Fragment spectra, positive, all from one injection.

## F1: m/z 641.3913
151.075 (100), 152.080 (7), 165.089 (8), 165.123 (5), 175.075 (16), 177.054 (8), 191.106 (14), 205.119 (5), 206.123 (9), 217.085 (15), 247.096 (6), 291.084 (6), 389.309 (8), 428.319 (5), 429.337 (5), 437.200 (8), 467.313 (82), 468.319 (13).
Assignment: Ion formula probably C34H57O11+. This scan alone may not settle the call. Estimated probability 0.71. Retention 359 s.
Assigned peaks: 437.200: C19H33O11+; 429.337: C28H45O3+; 291.084: C15H15O6+; 247.096: C14H15O4+; 217.085: C13H13O3+; 191.106: C12H15O2+; 177.054: C10H9O3+; 175.075: C11H11O2+; 151.075: C9H11O2+

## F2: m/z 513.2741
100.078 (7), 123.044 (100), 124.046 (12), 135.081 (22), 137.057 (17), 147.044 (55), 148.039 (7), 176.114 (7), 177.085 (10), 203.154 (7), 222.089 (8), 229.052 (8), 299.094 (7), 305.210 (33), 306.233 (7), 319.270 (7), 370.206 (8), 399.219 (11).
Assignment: Low-mass fragments fit 135.081 C9H11O+, 123.044 C7H7O2+. Retention 359 s.

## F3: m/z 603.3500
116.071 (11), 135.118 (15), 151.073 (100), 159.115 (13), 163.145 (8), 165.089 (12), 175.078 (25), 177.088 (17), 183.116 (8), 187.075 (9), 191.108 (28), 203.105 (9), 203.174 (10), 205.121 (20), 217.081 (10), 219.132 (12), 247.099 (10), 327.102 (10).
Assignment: Ion formula probably C34H51O9+. This scan alone may not settle the call. Some main peaks are unassigned, so the spectrum may be mixed. Retention 359 s.

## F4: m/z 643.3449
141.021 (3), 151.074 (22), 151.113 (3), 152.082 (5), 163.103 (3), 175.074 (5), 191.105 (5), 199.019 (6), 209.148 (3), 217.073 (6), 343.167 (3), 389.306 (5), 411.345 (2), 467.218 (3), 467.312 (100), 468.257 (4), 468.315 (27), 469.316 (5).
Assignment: C34H52NaO10+; most likely C34H52O10 as [M+Na]+. No structure assigned. Estimated probability 0.82. Retention 360 s.
Assigned peaks: 467.312: C28H44NaO4+; 389.306: C25H41O3+; 191.105: C12H15O2+; 175.074: C11H11O2+; 151.074: C9H11O2+

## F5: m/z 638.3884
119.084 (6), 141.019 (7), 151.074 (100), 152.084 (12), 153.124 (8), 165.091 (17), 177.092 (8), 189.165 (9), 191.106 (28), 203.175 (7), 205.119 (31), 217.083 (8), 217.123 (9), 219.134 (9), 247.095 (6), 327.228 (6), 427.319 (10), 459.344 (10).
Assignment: Ion formula probably C34H56NO10+. This scan alone may not settle the call. Some main peaks are unassigned, so the spectrum may be mixed. Retention 361 s.

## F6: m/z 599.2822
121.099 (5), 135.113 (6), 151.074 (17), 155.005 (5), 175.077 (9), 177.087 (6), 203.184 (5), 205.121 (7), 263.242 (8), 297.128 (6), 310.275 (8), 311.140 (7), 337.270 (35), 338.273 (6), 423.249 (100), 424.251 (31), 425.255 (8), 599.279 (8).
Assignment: Ion formula probably C31H44NaO10+. This scan alone may not settle the call. Estimated probability 0.75. Retention 362 s.
Assigned peaks: 599.279: C31H44NaO10+ (precursor); 423.249: C25H36NaO4+; 337.270: C19H38NaO3+; 297.128: C22H17O+; 205.121: C13H17O2+; 177.087: C9H14NaO2+

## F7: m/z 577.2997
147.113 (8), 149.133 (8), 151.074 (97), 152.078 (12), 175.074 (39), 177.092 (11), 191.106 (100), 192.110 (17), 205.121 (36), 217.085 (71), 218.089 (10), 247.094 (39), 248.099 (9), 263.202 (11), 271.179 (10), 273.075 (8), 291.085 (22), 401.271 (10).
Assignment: Ion formula probably C31H45O10+. Estimated probability 0.63. Retention 362 s.
Assigned peaks: 291.085: C15H15O6+; 273.075: C15H13O5+; 217.085: C13H13O3+; 205.121: C13H17O2+; 191.106: C12H15O2+; 175.074: C11H11O2+; 151.074: C9H11O2+

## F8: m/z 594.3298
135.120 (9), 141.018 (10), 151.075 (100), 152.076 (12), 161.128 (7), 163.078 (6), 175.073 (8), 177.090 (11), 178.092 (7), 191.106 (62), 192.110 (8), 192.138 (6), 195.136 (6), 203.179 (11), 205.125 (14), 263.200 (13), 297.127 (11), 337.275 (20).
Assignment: Unknown. Retention 362 s.

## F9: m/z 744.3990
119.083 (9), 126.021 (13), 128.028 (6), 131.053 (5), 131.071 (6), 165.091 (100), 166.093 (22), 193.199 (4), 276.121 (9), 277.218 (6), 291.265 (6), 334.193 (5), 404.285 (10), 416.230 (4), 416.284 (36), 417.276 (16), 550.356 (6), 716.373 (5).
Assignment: C37H62NO12S+; most likely C37H61NO12S as [M+H]+. No structure assigned. This scan alone may not settle the call. Estimated probability 0.81. Retention 362 s.
Possible structures for C37H61NO12S [M+H]+ (probability): Cc1c(C)c2c(c(C)c1OC1OC(C(=O)O)C(O)C(O)C1O)CCC(C)(CCCC(C)CCCC(C)CCCC(C)C(=O)NCCS(=O)(=O)O)O2 (in silico) 0.17; none of these 0.83
Assigned peaks: 416.230: C17H38NO8S+; 291.265: C20H35O+; 277.218: C15H33O2S+; 276.121: C15H18NO4+; 165.091: C10H13O2+; 131.071: C6H11O3+; 126.021: C2H8NO3S+

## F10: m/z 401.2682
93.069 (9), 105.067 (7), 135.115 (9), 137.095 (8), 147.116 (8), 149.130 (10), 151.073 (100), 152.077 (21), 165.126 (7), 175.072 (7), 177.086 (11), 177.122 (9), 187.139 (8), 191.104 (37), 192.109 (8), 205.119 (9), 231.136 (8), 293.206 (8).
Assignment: Ion formula probably C25H37O4+. Some main peaks are unassigned, so the spectrum may be mixed. Retention 363 s.

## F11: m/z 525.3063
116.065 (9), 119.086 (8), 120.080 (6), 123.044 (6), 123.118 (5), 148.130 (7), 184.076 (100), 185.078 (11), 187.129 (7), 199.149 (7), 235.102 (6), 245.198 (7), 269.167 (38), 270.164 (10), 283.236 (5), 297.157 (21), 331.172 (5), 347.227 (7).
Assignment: Low-mass fragments fit 120.080 C8H10N+, 119.086 C9H11+. Retention 366 s.

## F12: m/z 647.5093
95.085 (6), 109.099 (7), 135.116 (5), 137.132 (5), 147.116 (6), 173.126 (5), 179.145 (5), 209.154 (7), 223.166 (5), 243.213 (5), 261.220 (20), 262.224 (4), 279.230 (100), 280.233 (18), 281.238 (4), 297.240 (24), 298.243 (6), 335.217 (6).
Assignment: Ion formula probably C36H71O9+. Estimated probability 0.57. Retention 369 s.
Assigned peaks: 297.240: C18H33O3+; 279.230: C18H31O2+; 261.220: C18H29O+; 147.116: C11H15+; 137.132: C10H17+; 135.116: C10H15+; 95.085: C7H11+

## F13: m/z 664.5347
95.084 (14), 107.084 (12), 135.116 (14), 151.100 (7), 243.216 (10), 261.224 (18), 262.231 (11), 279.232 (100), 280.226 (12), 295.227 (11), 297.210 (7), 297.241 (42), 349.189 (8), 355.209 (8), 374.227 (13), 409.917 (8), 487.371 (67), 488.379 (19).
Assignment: Ion formula probably C36H74NO9+. This ion alone may not settle the call. Estimated probability 0.72. Retention 371 s.
Assigned peaks: 355.209: C19H31O6+; 297.241: C18H33O3+; 295.227: C18H31O3+; 280.226: C17H30NO2+; 279.232: C18H31O2+; 135.116: C10H15+; 107.084: C8H11+

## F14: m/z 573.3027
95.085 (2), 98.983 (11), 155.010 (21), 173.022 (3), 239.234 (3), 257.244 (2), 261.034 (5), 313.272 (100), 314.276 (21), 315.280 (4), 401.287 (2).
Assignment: Likely the lipid LPI 16:0 (C25H49O12P, [M+H]+). Estimated probability 0.89. Retention 373 s.
Assigned peaks: 313.272: C19H37O3+; 155.010: C3H8O5P+; 98.983: H4O4P+

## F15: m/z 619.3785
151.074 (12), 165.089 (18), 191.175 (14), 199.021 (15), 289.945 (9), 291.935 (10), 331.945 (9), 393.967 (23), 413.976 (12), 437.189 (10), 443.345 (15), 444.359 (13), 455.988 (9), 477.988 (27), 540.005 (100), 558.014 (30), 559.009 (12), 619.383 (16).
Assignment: Ion formula probably C33H56NaO9+. This ion alone may not settle the call. Some main peaks are unassigned, so the spectrum may be mixed. Retention 374 s.

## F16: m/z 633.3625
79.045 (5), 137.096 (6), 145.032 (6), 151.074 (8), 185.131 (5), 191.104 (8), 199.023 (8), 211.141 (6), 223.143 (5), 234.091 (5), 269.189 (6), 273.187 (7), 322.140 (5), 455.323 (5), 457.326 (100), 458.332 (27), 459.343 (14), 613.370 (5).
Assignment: Ion formula probably C33H54NaO10+. This scan alone may not settle the call. Estimated probability 0.89. Retention 380 s.
Assigned peaks: 457.326: C27H46NaO4+; 269.189: C19H25O+; 199.023: C8H7O6+; 191.104: C10H16NaO2+; 151.074: C9H11O2+; 137.096: C9H13O+

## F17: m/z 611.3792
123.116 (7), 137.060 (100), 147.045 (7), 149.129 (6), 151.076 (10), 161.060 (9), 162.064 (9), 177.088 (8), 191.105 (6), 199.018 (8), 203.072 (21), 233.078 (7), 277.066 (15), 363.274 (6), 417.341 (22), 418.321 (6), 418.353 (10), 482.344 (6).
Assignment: The ion is C33H55O10+. This scan alone may not settle the call. Retention 380 s.

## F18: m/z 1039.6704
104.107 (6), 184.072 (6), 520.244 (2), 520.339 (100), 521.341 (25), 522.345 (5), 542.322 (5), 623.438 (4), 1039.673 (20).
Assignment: Ion formula probably C52H101N2O14P2+. Some main peaks are unassigned, so the spectrum may be mixed. Retention 387 s.

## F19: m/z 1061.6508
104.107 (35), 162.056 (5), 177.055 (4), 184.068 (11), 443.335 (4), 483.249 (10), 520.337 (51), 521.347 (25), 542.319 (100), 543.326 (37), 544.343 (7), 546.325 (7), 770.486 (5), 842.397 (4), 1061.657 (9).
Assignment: The ion is C52H100N2NaO14P2+. This ion alone may not settle the call. Some main peaks are unassigned, so the spectrum may be mixed. Retention 387 s.

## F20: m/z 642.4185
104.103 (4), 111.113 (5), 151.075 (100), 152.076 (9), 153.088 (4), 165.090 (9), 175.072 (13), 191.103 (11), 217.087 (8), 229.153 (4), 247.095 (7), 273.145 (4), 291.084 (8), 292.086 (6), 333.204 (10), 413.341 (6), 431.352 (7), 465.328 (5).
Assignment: C34H60NO10+; most likely C34H56O10 as [M+NH4]+. No structure assigned. Class: Prenol lipids. Estimated probability 0.89. Retention 391 s.
Assigned peaks: 431.352: C28H47O3+; 413.341: C28H45O2+; 333.204: C20H29O4+; 291.084: C15H15O6+; 247.095: C14H15O4+; 165.090: C10H13O2+; 151.075: C9H11O2+

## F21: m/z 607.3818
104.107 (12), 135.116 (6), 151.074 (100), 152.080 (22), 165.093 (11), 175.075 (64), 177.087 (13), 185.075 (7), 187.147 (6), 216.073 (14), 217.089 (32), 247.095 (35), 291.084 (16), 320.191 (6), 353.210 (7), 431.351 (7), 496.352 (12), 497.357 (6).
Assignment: Ion formula probably C34H55O9+. This scan alone may not settle the call. Estimated probability 0.78. Retention 391 s.
Assigned peaks: 496.352: C32H48O4+•; 431.351: C28H47O3+; 291.084: C15H15O6+; 247.095: C14H15O4+; 187.147: C14H19+; 175.075: C11H11O2+; 151.074: C9H11O2+; 135.116: C10H15+

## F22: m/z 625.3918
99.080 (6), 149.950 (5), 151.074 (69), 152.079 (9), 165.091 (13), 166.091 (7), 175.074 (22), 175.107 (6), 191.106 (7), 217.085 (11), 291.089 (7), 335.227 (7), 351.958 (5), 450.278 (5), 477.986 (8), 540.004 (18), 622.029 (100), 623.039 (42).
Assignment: Ion formula probably C34H57O10+. This spectrum alone may not be enough to confirm it. Some main peaks are unassigned, so the spectrum may be mixed. Retention 393 s.

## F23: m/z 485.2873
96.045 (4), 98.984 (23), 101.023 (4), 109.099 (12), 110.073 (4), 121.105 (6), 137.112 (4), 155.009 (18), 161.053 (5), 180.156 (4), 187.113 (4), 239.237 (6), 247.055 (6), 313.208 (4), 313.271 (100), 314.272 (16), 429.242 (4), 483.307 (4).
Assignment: A weak lead: LPG 16:0, C22H45O9P, [M+H]+. This scan alone may not settle the call. Estimated probability 0.69. Retention 394 s.
Assigned peaks: 313.271: C19H37O3+; 239.237: C16H31O+; 155.009: C3H8O5P+; 98.984: H4O4P+

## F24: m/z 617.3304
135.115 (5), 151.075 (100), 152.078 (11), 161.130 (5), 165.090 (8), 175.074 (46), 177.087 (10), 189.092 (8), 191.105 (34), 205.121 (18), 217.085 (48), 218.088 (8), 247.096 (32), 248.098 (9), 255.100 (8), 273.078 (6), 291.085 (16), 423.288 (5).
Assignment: Ion formula probably C34H49O10+. Estimated probability 0.75. Retention 396 s.
Assigned peaks: 423.288: C28H39O3+; 291.085: C15H15O6+; 255.100: C16H15O3+; 247.096: C14H15O4+; 217.085: C13H13O3+; 205.121: C13H17O2+; 191.105: C12H15O2+; 175.074: C11H11O2+; 165.090: C10H13O2+; 151.075: C9H11O2+; 135.115: C10H15+

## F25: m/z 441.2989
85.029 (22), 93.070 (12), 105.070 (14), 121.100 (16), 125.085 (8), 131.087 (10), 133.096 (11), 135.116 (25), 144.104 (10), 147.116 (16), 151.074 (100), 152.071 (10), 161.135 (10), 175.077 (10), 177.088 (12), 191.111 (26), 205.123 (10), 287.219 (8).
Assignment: Ion formula probably C28H41O4+. Some main peaks are unassigned, so the spectrum may be mixed. Retention 396 s.

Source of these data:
Organism or sample type: Mus musculus
Mass spectrometer: maXis
Preparation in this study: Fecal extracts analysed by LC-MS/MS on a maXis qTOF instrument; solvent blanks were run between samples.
Sample metadata: treatment: antibiotics (ampicillin, vancomycin, neomycin, metronidazole) and bile acid gavage; time: 24 hours; method: maXis qTOF, LC-MS/MS; material: feces
Dataset: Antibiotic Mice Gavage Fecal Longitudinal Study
